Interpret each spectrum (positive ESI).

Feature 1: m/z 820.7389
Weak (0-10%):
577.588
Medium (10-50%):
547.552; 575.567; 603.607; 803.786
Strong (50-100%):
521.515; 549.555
Tentative composition C51H98NO6+. It comes off at 27.2 min.

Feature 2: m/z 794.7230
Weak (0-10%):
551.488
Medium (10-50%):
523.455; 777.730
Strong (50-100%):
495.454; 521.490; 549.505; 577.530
Tentative composition C49H96NO6+. It comes off at 27.2 min.

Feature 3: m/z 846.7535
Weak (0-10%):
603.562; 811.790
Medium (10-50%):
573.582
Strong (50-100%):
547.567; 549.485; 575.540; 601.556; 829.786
Tentative composition C53H100NO6+. It comes off at 27.2 min.

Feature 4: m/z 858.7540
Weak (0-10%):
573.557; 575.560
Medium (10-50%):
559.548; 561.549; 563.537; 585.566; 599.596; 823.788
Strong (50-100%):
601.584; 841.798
Tentative composition C54H100NO6+. It comes off at 27.2 min.

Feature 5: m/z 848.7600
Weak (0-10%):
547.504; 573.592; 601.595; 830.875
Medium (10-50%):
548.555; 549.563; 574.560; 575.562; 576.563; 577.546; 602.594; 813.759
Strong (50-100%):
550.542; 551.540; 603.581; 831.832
Ion formula C53H100NO6+; adduct and structure open. The selected precursor is its M+2 isotope peak. It comes off at 27.2 min.

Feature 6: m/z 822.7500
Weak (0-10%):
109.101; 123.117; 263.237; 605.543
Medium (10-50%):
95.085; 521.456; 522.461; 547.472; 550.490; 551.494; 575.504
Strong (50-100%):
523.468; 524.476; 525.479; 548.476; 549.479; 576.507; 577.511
Tentative composition C51H100NO6+. A better scan would help confirm this. It comes off at 27.2 min.

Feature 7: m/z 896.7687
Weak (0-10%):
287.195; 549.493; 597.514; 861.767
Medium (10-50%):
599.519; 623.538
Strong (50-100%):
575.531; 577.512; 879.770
Tentative composition C57H102NO6+. It comes off at 27.3 min.

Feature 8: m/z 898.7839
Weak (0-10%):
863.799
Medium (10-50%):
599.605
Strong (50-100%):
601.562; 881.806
Tentative composition C57H104NO6+. A better scan would help confirm this. Some main peaks are unassigned, so the spectrum may be mixed. It comes off at 27.3 min.

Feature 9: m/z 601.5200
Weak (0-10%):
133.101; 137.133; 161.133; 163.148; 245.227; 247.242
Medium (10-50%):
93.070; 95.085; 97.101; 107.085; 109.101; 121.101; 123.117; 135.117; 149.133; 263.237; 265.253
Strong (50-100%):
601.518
C39H69O4+; most likely C39H70O5 as [M+H-H2O]+. No structure assigned. It comes off at 27.3 min.

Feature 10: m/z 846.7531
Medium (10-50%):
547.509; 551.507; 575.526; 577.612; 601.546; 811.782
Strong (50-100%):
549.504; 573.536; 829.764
Tentative composition C53H100NO6+. A better scan would help confirm this. It comes off at 27.4 min.

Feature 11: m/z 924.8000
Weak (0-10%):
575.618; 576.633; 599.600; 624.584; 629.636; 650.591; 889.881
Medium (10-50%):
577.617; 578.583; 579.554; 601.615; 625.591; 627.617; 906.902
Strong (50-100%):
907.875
Ion formula C59H106NO6+; adduct and structure open. A better scan would help confirm this. It comes off at 27.4 min.

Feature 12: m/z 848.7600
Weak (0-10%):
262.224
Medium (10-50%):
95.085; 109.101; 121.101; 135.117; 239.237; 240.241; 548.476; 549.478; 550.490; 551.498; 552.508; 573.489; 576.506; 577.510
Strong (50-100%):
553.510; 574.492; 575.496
Ion formula C53H100NO6+; adduct and structure open. The selected precursor is its M+2 isotope peak. It comes off at 27.4 min.

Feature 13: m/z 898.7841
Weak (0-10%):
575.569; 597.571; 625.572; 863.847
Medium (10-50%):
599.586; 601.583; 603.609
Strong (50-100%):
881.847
Tentative composition C57H104NO6+. Some main peaks are unassigned, so the spectrum may be mixed. It comes off at 27.5 min.

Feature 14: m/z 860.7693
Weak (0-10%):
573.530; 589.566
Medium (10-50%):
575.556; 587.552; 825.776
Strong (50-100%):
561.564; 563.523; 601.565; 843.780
Ion formula C54H102NO6+; adduct and structure open. A better scan would help confirm this. It comes off at 27.5 min.

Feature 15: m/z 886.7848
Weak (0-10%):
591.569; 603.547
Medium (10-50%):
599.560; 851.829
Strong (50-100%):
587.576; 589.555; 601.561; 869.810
Ion formula C56H104NO6+; adduct and structure open. A better scan would help confirm this. It comes off at 27.5 min.

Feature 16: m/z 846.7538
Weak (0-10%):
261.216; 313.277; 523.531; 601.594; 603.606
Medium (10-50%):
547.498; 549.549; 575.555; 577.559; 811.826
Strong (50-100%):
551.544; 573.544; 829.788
Tentative composition C53H100NO6+. It comes off at 27.5 min.

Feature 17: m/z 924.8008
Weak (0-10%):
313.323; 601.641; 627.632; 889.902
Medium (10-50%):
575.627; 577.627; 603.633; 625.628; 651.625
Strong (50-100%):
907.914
Ion formula C59H106NO6+; adduct and structure open. A better scan would help confirm this. Some main peaks are unassigned, so the spectrum may be mixed. It comes off at 27.6 min.

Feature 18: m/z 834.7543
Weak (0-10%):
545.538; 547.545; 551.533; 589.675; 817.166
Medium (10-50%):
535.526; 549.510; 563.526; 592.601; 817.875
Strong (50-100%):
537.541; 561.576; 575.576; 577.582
Tentative composition C52H100NO6+. It comes off at 27.6 min.

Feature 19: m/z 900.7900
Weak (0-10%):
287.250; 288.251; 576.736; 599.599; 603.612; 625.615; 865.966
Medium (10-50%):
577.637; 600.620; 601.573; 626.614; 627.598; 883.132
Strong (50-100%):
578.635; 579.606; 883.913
Tentative composition C57H104NO6+. The selected precursor is its M+2 isotope peak. It comes off at 27.7 min.

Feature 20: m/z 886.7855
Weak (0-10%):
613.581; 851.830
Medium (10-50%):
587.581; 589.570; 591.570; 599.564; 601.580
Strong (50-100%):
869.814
Tentative composition C56H104NO6+. Some main peaks are unassigned, so the spectrum may be mixed. It comes off at 27.7 min.

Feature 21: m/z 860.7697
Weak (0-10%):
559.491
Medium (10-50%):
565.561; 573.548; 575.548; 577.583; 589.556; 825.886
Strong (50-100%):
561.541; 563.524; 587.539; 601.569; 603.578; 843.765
Tentative composition C54H102NO6+. It comes off at 27.7 min.

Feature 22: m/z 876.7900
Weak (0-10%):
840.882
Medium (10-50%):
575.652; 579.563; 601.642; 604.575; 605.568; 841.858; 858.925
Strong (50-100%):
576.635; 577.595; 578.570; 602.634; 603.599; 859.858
Tentative composition C55H104NO6+. The selected precursor is its M+2 isotope peak. It comes off at 27.7 min.

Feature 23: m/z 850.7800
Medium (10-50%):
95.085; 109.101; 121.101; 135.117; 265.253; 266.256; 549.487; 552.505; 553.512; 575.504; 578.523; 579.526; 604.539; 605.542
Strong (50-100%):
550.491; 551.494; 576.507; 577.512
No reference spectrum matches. No formula scored well. Small ions: 135.117 C10H15+, 121.101 C9H13+, 109.101 C8H13+, 95.085 C7H11+. It comes off at 27.7 min.

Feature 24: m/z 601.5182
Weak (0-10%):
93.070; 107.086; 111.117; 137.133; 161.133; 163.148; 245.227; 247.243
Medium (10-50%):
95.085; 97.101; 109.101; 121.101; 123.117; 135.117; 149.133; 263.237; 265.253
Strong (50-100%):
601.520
Tentative composition C39H69O4+. It comes off at 27.7 min.

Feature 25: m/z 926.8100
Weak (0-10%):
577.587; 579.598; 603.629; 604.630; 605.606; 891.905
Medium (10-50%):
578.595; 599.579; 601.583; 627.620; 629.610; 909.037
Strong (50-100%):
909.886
Ion formula C59H106NO6+; adduct and structure open. The selected precursor is its M+2 isotope peak. It comes off at 27.8 min.

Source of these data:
Organism or sample type: Homo sapiens
Instrument: LTQ Velos ETD
Material: blood plasma
Clinical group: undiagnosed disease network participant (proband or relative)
Method: LC-MS/MS lipidomics, positive mode
Title: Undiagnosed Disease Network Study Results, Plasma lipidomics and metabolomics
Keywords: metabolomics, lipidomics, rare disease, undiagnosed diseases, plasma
